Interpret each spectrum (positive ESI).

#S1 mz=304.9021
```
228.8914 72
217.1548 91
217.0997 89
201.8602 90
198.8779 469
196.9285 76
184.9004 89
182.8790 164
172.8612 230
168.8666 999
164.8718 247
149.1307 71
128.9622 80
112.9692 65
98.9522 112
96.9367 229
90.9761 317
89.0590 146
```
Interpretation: Reads as inorganic or metal-containing ion. Estimated probability 0.80.

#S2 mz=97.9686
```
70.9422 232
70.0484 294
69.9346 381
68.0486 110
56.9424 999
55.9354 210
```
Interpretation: Reads as inorganic or metal-containing ion. Estimated probability 0.80.

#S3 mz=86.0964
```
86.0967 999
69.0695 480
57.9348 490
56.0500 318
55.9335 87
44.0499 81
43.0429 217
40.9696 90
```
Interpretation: C5H12N+; most likely C5H11N as [M+H]+. No structure assigned.

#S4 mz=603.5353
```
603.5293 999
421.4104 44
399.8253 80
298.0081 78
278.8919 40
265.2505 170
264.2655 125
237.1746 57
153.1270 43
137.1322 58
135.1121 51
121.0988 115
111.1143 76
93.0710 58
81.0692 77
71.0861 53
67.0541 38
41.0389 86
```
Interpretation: Ion formula probably C39H71O4+.

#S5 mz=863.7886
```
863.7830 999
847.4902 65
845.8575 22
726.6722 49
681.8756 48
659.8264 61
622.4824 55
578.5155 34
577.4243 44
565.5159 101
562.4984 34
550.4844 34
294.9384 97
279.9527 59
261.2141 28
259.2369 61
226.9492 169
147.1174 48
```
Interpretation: Small ions: 147.1174 C11H15+. No confident formula. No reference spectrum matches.

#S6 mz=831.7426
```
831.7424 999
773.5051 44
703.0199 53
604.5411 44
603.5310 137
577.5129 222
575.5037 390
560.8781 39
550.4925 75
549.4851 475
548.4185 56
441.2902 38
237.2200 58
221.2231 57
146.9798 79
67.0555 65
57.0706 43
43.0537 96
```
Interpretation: Ion formula probably C53H99O6+.
Annotated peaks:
  831.7424: C53H99O6+ precursor
  603.5310: C39H71O4+
  575.5037: C37H67O4+
  549.4851: C35H65O4+
  237.2200: C16H29O+
  57.0706: C4H9+
  43.0537: C3H7+

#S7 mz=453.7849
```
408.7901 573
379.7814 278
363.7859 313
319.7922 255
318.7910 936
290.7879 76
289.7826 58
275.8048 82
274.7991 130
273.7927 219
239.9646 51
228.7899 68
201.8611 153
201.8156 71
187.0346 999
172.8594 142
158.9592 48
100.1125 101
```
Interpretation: Reads as inorganic or metal-containing ion. Estimated probability 0.80.

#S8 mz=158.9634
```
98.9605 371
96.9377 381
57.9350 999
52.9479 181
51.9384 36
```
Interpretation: Reads as inorganic or metal-containing ion. Estimated probability 0.80.

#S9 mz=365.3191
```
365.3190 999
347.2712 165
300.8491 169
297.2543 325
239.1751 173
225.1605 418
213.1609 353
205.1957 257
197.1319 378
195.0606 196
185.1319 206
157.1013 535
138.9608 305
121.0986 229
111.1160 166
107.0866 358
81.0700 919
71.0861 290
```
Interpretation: Ion formula probably C27H41+.

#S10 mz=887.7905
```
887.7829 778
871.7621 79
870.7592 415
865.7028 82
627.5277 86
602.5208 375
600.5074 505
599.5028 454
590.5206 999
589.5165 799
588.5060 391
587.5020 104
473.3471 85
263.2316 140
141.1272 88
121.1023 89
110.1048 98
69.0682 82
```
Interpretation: Losses from the precursor: NH3 to 870.7592. No confident formula. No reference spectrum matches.

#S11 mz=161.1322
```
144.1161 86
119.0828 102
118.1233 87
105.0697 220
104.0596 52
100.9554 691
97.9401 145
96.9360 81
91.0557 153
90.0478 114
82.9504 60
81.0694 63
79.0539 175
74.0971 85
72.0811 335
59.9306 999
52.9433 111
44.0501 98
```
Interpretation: Ion formula probably C12H17+. The call may need more than this one scan. Much of the strong signal is not assigned to this ion.

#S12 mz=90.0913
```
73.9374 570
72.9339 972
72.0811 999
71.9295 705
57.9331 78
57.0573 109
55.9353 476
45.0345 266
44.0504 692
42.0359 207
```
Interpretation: C4H12NO+; most likely C4H11NO as [M+H]+. No structure assigned. Much of the strong signal is not assigned to this ion.

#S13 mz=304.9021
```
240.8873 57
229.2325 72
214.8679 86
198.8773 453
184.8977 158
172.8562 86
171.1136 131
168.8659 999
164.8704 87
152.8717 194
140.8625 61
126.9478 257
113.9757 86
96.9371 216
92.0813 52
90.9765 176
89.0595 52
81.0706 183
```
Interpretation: Reads as inorganic or metal-containing ion. Estimated probability 0.80.

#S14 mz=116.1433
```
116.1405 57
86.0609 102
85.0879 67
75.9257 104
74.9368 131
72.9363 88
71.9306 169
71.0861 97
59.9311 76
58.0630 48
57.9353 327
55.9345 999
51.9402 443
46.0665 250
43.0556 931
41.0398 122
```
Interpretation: Ion formula probably C7H18N+. The call may need more than this one scan. Much of the strong signal is not assigned to this ion.

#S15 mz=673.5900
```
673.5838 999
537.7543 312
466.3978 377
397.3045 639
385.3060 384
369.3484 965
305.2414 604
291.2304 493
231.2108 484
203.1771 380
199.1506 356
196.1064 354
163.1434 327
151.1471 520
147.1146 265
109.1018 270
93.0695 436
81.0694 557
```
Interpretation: Small ions: 109.1018 C8H13+, 93.0695 C7H9+, 81.0694 C6H9+. No confident formula. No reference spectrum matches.

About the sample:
Organism or sample type: Homo sapiens
Acquired on: 6545 Q-TOF LC/MS
Project: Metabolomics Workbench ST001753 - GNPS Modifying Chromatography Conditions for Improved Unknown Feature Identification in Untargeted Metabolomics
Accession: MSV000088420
